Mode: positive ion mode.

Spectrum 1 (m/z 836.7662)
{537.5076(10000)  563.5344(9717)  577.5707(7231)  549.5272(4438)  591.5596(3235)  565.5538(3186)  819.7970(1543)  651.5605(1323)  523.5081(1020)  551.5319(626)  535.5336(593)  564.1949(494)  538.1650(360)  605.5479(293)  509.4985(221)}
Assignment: Best ion formula, uncertain: C52H102NO6+. RT = 4091 s

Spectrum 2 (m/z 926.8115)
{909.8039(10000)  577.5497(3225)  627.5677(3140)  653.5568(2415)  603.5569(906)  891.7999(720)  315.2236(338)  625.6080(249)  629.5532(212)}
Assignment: Best ion formula, uncertain: C59H108NO6+. Much of the strong signal is not assigned to this ion. RT = 4098 s

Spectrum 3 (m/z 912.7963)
{895.8124(10000)  591.5469(4021)[C42H71O+]  565.5433(3843)  625.5432(2668)[C41H71NO3+•]  639.5909(2208)[C40H79O5+]  652.6336(1017)  611.5676(957)  627.5991(557)  313.2468(526)  653.5878(517)  613.5832(354)  877.8141(344)  894.8901(341)  283.0258(267)  287.1760(249)  577.7049(237)  630.6573(228)  295.2644(226)  651.6046(211)}
Assignment: Best ion formula, uncertain: C58H106NO6+. RT = 4102 s

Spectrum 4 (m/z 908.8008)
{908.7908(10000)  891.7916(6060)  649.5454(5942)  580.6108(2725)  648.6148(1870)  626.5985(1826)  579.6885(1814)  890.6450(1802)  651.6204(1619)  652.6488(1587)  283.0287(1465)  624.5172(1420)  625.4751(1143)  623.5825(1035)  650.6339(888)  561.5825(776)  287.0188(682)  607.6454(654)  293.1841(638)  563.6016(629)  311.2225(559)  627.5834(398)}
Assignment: Best ion formula, uncertain: C59H106NO5+. A better scan would help confirm this. RT = 4107 s

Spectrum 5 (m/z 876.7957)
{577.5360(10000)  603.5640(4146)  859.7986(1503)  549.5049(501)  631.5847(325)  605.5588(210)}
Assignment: Best ion formula, uncertain: C55H106NO6+. A better scan would help confirm this. RT = 4118 s

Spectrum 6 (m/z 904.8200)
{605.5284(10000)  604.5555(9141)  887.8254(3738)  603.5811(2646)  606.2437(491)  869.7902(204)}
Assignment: Best ion formula, uncertain: C57H108NO6+. The selected precursor is its M+2 isotope peak. RT = 4118 s

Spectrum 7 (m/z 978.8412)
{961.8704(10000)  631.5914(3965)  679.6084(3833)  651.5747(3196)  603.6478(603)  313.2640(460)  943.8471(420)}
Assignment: Best ion formula, uncertain: C63H112NO6+. RT = 4120 s

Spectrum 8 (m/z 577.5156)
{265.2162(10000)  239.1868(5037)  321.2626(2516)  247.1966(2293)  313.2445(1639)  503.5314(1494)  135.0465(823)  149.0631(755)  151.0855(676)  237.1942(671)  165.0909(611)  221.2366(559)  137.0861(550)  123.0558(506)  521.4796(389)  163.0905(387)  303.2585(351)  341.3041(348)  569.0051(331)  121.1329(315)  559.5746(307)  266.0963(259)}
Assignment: Best ion formula, uncertain: C37H69O4+. RT = 4121 s

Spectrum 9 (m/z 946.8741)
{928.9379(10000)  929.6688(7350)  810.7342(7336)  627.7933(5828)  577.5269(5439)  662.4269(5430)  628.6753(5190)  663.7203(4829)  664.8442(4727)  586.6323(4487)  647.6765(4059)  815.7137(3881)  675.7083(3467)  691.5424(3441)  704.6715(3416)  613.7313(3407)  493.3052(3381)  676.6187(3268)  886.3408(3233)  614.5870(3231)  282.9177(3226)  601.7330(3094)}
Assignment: Best ion formula, uncertain: C60H116NO6+. RT = 4140 s

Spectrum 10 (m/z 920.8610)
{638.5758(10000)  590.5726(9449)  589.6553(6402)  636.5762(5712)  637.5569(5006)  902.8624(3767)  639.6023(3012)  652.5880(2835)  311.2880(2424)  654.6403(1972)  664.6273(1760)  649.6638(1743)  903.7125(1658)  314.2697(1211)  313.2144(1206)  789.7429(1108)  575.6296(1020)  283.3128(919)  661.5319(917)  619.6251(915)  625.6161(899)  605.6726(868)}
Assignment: Best ion formula, uncertain: C58H114NO6+. RT = 4153 s

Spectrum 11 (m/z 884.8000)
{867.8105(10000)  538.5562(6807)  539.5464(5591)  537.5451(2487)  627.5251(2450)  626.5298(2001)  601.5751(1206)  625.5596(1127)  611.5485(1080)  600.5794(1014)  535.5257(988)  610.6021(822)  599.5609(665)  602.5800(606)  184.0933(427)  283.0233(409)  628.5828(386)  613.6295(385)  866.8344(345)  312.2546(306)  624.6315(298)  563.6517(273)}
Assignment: Best ion formula, uncertain: C57H106NO5+. This ion alone may not settle the call. RT = 4155 s

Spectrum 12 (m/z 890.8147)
{591.5309(10000)[C38H71O4+]  577.5513(3806)[C38H73O3+]  603.5652(3450)  617.5628(2754)  873.8316(1863)  563.5297(734)  592.2061(441)  605.5672(382)  631.6006(264)  619.6075(213)  589.5872(205)}
Assignment: Ion C56H108NO6+, likely [M+NH4]+ of C56H104O6; structure open. RT = 4164 s

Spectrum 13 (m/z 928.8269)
{911.8226(10000)[C59H109NO5+•]  629.5723(5488)[C41H75NO3+•]  627.5616(5234)  605.5675(4033)  893.8164(1442)[C59H107NO4+•]  655.5963(776)[C44H79O3+]  577.5306(628)  289.2124(510)  631.4818(498)  603.5568(470)  912.5245(396)  601.5465(332)}
Assignment: Best ion formula, uncertain: C59H110NO6+. RT = 4169 s

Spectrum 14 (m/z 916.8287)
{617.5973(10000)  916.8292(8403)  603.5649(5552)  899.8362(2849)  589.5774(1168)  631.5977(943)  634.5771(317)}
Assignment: Best ion formula, uncertain: C58H110NO6+. RT = 4170 s

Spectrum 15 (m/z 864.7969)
{591.5696(10000)[C39H75O3+]  565.5436(9619)  577.5381(8931)  563.5457(1757)  847.8131(1548)  551.5322(1266)  605.6019(1137)  578.1934(482)  537.5061(444)  566.1513(438)  593.6107(421)  619.5932(400)  549.5562(293)  592.1917(265)}
Assignment: Best ion formula, uncertain: C54H106NO6+. RT = 4175 s

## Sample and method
Sample origin: Homo sapiens
Mass spectrometer: LTQ Orbitrap Velos
Preparation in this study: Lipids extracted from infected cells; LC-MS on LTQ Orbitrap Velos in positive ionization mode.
Run details: strain: 2B4; method: lipidomics, positive ionization, LTQ Orbitrap Velos; dose: MOI 5; material: cells; treatment: mock infection; time: 60 h post-infection
Data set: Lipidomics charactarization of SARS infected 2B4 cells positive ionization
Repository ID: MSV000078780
